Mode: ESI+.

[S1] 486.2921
- 85.0286  1131 "C4H5O2+"
- 97.0285  597 "C5H5O2+"
- 111.1168  3481 "C8H15+"
- 129.1275  10000 "C8H17O+"
- 133.0502  210
- 145.0494  625 "C6H9O4+"
- 147.1382  3276 "C8H19O2+"
Annotation?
Ion C21H44NO11+, likely [M+NH4]+ of C21H40O11; structure open. Confidence 0.89. It comes off at 2.1 min.

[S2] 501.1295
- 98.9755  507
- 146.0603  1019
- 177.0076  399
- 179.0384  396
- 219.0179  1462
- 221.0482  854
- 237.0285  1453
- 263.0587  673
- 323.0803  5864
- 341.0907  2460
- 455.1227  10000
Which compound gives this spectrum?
Neutral losses: CH2O2 to 455.1227. Formula candidates: C19H25N4O10S+, score 0.53. If right, neutral C19H24N4O10S, [M+H]+. Assuming C19H25N4O10S+: fragments: 455.1227 C18H23N4O8S+, 263.0587 C10H15O6S+, 237.0285 C5H9N4O5S+, 221.0482 C8H13O5S+, 146.0603 C9H8NO+, 98.9755 H3O4S+. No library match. It comes off at 2.2 min.

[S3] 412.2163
- 83.0857  1193 "C6H11+"
- 84.0811  1049
- 85.0285  6235 "C4H5O2+"
- 87.0443  1201 "C4H7O2+"
- 88.0759  10000
- 97.0286  5503 "C5H5O2+"
- 101.0962  393
- 106.9344  282
- 109.0282  340
- 115.0392  3638 "C5H7O3+"
- 121.0286  3591 "C7H5O2+"
- 127.0393  2896 "C6H7O3+"
- 130.0867  1646
- 133.0496  3184 "C5H9O4+"
- 139.0758  330
- 141.0923  319
- 145.0499  4619 "C6H9O4+"
- 163.1326  324
- 204.1026  397
- 241.0697  377
- 250.1064  495
- 259.0825  419
Annotation?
Tentative composition C17H34NO10+. A better scan would help confirm this. Confidence 0.54. It comes off at 2.2 min.

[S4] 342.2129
- 83.0857  372
- 85.0286  972 "C4H5O2+"
- 89.0598  3772 "C4H9O2+"
- 97.0285  259
- 101.0962  1575 "C6H13O+"
- 107.0704  4602 "C4H11O3+"
- 127.0391  253
- 145.0497  257
- 163.1330  10000 "C8H19O3+ (C6H13NO5 lost)"
Annotation?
[M+NH4]+ of C14H28O8; probably CCCCOCCOCCOC1OC(CO)C(O)C(O)C1O or a near isomer. Likely class: Organooxygen compounds. Confidence 0.74. It comes off at 2.2 min.
Possible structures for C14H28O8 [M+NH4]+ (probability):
  0.74 CCCCOCCOCCOC1OC(CO)C(O)C(O)C1O
  0.26 other

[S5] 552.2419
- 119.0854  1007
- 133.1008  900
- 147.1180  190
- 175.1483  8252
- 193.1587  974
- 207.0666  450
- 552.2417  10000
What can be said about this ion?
Low-mass fragments fit 133.1008 C10H13+, 119.0854 C9H11+. Formula: undetermined. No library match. It comes off at 2.1 min.

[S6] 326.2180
- 83.0857  2671 "C6H11+"
- 85.0286  10000 "C4H5O2+"
- 91.0391  619 "C3H7O3+"
- 97.0284  2510 "C5H5O2+"
- 99.0442  681 "C5H7O2+"
- 101.0962  2169 "C6H13O+"
- 109.0283  1100 "C6H5O2+"
- 111.1169  2440 "C8H15+"
- 119.1069  236
- 127.0390  3430 "C6H7O3+ (C8H25NO4 lost)"
- 129.1275  5215 "C8H17O+ (C6H15NO6 lost)"
- 145.0496  4639 "C6H9O4+ (C8H23NO3 lost)"
- 147.1014  312
- 147.1379  807 "C8H19O2+ (C6H13NO5 lost)"
- 151.0753  246
- 163.0603  681 "C6H11O5+ (C8H21NO2 lost)"
What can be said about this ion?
Tentative composition C14H32NO7+. Confidence 0.78. It comes off at 2.1 min.

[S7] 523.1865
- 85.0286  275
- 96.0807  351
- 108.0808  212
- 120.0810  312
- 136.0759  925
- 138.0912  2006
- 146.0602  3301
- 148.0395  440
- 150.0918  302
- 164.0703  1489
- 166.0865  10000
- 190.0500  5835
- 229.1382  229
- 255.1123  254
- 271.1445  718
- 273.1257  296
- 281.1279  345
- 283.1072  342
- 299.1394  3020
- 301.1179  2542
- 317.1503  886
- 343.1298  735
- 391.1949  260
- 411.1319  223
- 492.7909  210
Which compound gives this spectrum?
Low-mass fragments fit 138.0912 C8H12NO+, 136.0759 C8H10NO+. Formula candidates: C31H27N2O6+, score 0.32. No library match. It comes off at 2.1 min.

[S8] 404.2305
- 79.0545  392
- 83.0492  934 "C5H7O+"
- 85.0286  534 "C4H5O2+"
- 91.0543  395
- 95.0857  333
- 105.0701  662 "C8H9+"
- 107.0495  310
- 107.0856  10000 "C8H11+"
- 119.0854  802 "C9H11+"
- 121.0647  289
- 121.1013  1503 "C9H13+"
- 123.0804  1796 "C8H11O+"
- 125.0959  320
- 127.0391  324
- 133.0649  3232 "C9H9O+"
- 133.1011  601 "C10H13+"
- 135.0805  448 "C9H11O+"
- 147.1169  3474 "C11H15+"
- 149.0963  361
- 149.1327  1313 "C11H17+"
- 151.0760  390
- 161.1328  492 "C12H17+"
- 163.1120  1378 "C11H15O+"
- 165.1276  1729 "C11H17O+"
- 173.1327  709 "C13H17+"
- 189.1276  3911 "C13H17O+"
- 191.1431  7158 "C13H19O+"
- 207.1382  7090 "C13H19O2+ (C6H15NO6 lost)"
Best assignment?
Ion C19H34NO8+, likely [M+NH4]+ of C19H30O8; structure open. Confidence 0.81. It comes off at 2.1 min.

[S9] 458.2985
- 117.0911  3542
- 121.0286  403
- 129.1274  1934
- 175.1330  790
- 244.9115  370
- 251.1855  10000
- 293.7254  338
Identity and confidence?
Low-mass fragments fit 129.1274 C8H17O+, 117.0911 C6H13O2+. Formula: undetermined. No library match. It comes off at 2.2 min.

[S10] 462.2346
- 76.0217  4326
- 84.0446  407
- 85.0287  974 "C4H5O2+"
- 86.9297  387
- 95.0856  433 "C7H11+"
- 97.0285  441 "C5H5O2+"
- 116.0165  713
- 126.8636  428
- 127.0392  616 "C6H7O3+"
- 130.0500  985
- 137.0960  3662 "C9H13O+"
- 144.0115  938
- 145.0492  654 "C6H9O4+"
- 162.0219  8076
- 177.0335  2019
- 177.0548  5283 "C10H9O3+"
- 179.0488  10000 "C13H7O+"
- 212.1115  599
- 233.0594  2181 "C16H9O2+"
- 265.1453  460
- 308.0909  3062
- 415.3285  455
Identity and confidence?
Ion C21H36NO10+, likely [M+NH4]+ of C21H32O10; structure open. A better scan would help confirm this. Confidence 0.88. It comes off at 2.1 min.
Possible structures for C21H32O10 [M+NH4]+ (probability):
  0.13 Cynaroside A, C=C1CCC2C(OC(=O)C2(O)CO)C2C1CC(OC1OC(CO)C(O)C(O)C1O)C2C
  0.03 CC1C(=O)CC23CC(=O)OC2(CC(O)C3C)C1(C)COC1OC(CO)C(O)C(O)C1O
  0.84 other

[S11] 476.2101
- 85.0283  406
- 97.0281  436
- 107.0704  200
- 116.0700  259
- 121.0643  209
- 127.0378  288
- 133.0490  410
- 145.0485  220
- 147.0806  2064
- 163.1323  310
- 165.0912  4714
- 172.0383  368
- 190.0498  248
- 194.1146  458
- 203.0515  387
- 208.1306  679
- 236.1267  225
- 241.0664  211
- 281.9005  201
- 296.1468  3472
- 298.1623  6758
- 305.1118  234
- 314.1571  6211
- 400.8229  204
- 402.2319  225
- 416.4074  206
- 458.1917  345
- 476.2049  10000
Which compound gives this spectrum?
Neutral losses: C6H10O5 to 314.1571, C6H12O6 to 296.1468. Low-mass fragments fit 85.0283 C4H5O2+. Formula: undetermined. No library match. It comes off at 2.1 min.

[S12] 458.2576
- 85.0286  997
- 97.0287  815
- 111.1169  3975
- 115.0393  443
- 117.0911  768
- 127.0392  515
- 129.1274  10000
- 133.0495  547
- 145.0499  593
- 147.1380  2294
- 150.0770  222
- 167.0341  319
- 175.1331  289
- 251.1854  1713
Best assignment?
Formula candidates: C23H40NO6S+, score 0.88. If right, neutral C23H39NO6S, [M+H]+. Assuming C23H40NO6S+: fragment formulas: 251.1854 C12H27O5+, 147.1380 C8H19O2+, 145.0499 C6H9O4+, 133.0495 C5H9O4+, 129.1274 C8H17O+, 127.0392 C6H7O3+, 117.0911 C6H13O2+, 115.0393 C5H7O3+, 111.1169 C8H15+, 97.0287 C5H5O2+, 85.0286 C4H5O2+. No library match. It comes off at 2.1 min.

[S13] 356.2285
- 89.0598  2275 "C4H9O2+"
- 101.0964  945 "C6H13O+"
- 107.0704  2737 "C4H11O3+"
- 163.1331  10000 "C8H19O3+ (C7H15NO5 lost)"
- 288.8176  311
Which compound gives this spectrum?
Tentative composition C15H34NO8+. Confidence 0.70. It comes off at 2.2 min.

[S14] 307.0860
- 84.0808  89
- 93.0336  422 "C6H5O+"
- 95.0604  183 "C5H7N2+"
- 96.0681  175
- 108.0445  259 "C6H6NO+ (C7H9N3O2S lost)"
- 120.0444  660 "C7H6NO+ (*c1ccc(NC=O)cc1)"
- 122.0714  272 "C6H8N3+ (*Nc1nc(C)cc(C)n1)"
- 123.0791  840 "C6H9N3+•"
- 124.0871  2913 "C6H10N3+ (*Nc1nc(C)cc(C)n1)"
- 136.0393  1037 "C7H6NO2+ (C6H9N3OS lost)"
- 138.0546  286 "C7H8NO2+ (C6H7N3OS lost)"
- 148.0508  596 "C7H6N3O+ (C6H9NO2S lost)"
- 184.0065  2219 "C7H6NO3S+ (*S(=O)(=O)c1ccc(NC=O)cc1)"
- 186.0339  84
- 204.0440  4011 "C6H10N3O3S+ (C7H5N lost)"
- 213.1138  88
- 241.1085  1667 "C13H13N4O+ (H2O2S lost)"
- 307.0858  10000 "precursor"
Identity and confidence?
Likely Cc1cc(C)nc(NS(=O)(=O)c2ccc(NC=O)cc2)n1 (C13H14N4O3S, [M+H]+). Confidence 0.73. It comes off at 2.0 min.
Possible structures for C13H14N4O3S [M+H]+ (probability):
  0.73 Cc1cc(C)nc(NS(=O)(=O)c2ccc(NC=O)cc2)n1
  0.27 other

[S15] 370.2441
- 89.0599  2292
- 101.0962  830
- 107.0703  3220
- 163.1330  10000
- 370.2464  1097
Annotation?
Formula candidates: C16H36NO8+, score 0.79. If right, neutral C16H32O8, [M+NH4]+. Assuming C16H36NO8+: main product ions: 163.1330 C8H19O3+, 107.0703 C4H11O3+, 101.0962 C6H13O+, 89.0599 C4H9O2+. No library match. It comes off at 2.2 min.

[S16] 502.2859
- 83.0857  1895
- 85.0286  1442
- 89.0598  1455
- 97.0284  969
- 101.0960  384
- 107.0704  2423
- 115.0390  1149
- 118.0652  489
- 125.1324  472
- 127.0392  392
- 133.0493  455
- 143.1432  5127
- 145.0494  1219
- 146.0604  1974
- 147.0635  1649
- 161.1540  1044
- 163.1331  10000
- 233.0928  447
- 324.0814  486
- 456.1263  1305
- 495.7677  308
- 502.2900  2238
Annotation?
Formula candidates: C21H44NO12+, score 0.70. If right, neutral C21H40O12, [M+NH4]+. Assuming C21H44NO12+: fragments: 163.1331 C8H19O3+, 161.1540 C9H21O2+, 145.0494 C6H9O4+, 143.1432 C9H19O+, 133.0493 C5H9O4+, 125.1324 C9H17+, 115.0390 C5H7O3+, 107.0704 C4H11O3+, 97.0284 C5H5O2+, 89.0598 C4H9O2+, 85.0286 C4H5O2+, 83.0857 C6H11+. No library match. It comes off at 2.2 min.

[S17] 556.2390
- 91.0543  975 "C7H7+"
- 103.0543  1527 "C8H7+"
- 105.0338  702 "C7H5O+"
- 105.0700  1179 "C8H9+"
- 119.0492  3298 "C8H7O+"
- 131.0493  10000 "C9H7O+"
- 133.0285  615 "C8H5O2+"
- 133.0650  1810 "C9H9O+"
- 137.0598  8296 "C8H9O2+"
- 147.0441  1305 "C9H7O2+"
- 149.0602  792 "C9H9O2+"
- 151.0756  2479 "C9H11O2+"
- 161.0600  9536 "C10H9O2+"
- 162.0672  809
- 163.0755  5176 "C10H11O2+"
- 165.0550  784 "C9H9O3+"
- 175.0756  3296 "C11H11O2+"
- 179.0707  2260 "C10H11O3+"
- 187.0754  2249 "C12H11O2+"
- 189.0911  565 "C12H13O2+"
- 193.0863  512 "C11H13O3+"
- 205.0861  1831 "C12H13O3+"
- 279.1022  661 "C18H15O3+"
- 291.1023  900 "C19H15O3+"
- 309.1126  1462
- 311.1280  1730
- 323.1266  910
- 341.1389  1048
Which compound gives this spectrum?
[M+NH4]+ of C26H34O12; a weak lead is COc1cc(C(OC2OC(CO)C(O)C(O)C2O)C(CO)Oc2ccc(C=CCO)cc2OC)ccc1O or something close to it. Confidence 0.53. It comes off at 2.0 min.
Possible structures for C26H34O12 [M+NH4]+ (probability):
  0.30 Citrusin A, COc1cc(C=CCO)ccc1OC(CO)C(O)c1ccc(OC2OC(CO)C(O)C(O)C2O)c(OC)c1
  0.13 COc1ccc(C(OC2OC(CO)C(O)C(O)C2O)C(CO)Oc2ccc(C=CCO)cc2OC)cc1O
  0.11 COc1cc(C(OC2OC(CO)C(O)C(O)C2O)C(CO)Oc2ccc(C=CCO)cc2OC)ccc1O
  0.07 COc1cc(C(O)C(CO)Oc2ccc(C=CCOC3OC(CO)C(O)C(O)C3O)cc2OC)ccc1O
  0.07 COc1cc(C(O)C(COC2OC(CO)C(O)C(O)C2O)Oc2ccc(C=CCO)cc2OC)ccc1O
  0.32 other

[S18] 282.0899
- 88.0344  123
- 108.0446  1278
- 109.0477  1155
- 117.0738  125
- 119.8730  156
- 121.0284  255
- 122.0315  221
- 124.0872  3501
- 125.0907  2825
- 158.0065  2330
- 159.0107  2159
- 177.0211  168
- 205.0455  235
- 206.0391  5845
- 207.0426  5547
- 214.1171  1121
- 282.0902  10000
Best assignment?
Low-mass fragments fit 124.0872 C6H10N3+, 108.0446 C6H6NO+. Formula: undetermined. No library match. It comes off at 2.0 min.

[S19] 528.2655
- 97.1011  216
- 102.0552  200
- 109.1015  204
- 120.0655  891 "C4H10NO3+"
- 124.1121  207
- 166.1225  230
- 206.0818  437 "C11H12NO3+"
- 256.1552  1301 "C13H22NO4+"
- 258.1693  567 "C13H24NO4+"
- 274.1645  1423 "C13H24NO5+"
- 348.2021  2318 "C16H30NO7+ (C6H12O6 lost)"
- 366.2128  10000 "C16H32NO8+ (C6H10O5 lost)"
- 478.1587  205
Identity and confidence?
Ion C22H42NO13+, likely [M+H]+ of C22H41NO13; structure open. Confidence 0.85. It comes off at 2.1 min.

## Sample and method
Species: Cucumis melo
MS platform: Q Exactive
Treatment: Bacillus FZB42
Material: leaf 6
Title: bacterized plants
Repository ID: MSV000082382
